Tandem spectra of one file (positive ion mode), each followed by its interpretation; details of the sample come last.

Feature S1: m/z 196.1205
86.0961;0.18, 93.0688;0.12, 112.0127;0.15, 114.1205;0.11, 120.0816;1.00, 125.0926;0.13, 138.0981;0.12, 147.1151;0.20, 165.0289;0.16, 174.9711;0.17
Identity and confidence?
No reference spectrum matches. No formula scored well. Small ions: 120.0816 C8H10N+, 86.0961 C5H12N+. Commonly read as 120.0816 (phenylalanine immonium), 86.0961 (leucine or isoleucine immonium), though other structures fit. Retention time: 1.0 min.

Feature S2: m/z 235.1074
85.0279;0.12 C4H5O2+, 86.0947;0.17, 91.0546;0.09 C7H7+, 113.0328;0.18, 120.0802;1.00 C8H10N+, 121.0876;0.10 C8H11N+•, 187.0871;0.12 C11H11N2O+, 189.1048;0.18, 207.1148;0.68, 235.1080;0.66 precursor
Annotation?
Ion C12H15N2O3+, likely [M+H]+ of C12H14N2O3; structure open. A better scan would help confirm this. (p = 0.78). Retention time: 1.0 min.

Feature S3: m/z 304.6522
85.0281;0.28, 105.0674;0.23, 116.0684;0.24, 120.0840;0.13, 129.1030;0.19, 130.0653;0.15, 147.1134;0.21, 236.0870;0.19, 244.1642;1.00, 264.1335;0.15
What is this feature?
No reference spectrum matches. No formula scored well. Small ions: 85.0281 C4H5O2+. Retention time: 1.0 min.

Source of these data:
Species named by the depositors: Homo sapiens
Instrument: maXis
Sample: setting: anaerobic; material: culture supernatant; extract: SPE, 100% methanol elution; medium: tryptic soy broth; method: C18 reverse phase, positive ESI, maXis Impact HD; strain: Peptoniphilus lacrimalis UPII 315-B
Title: HMP cultures full set
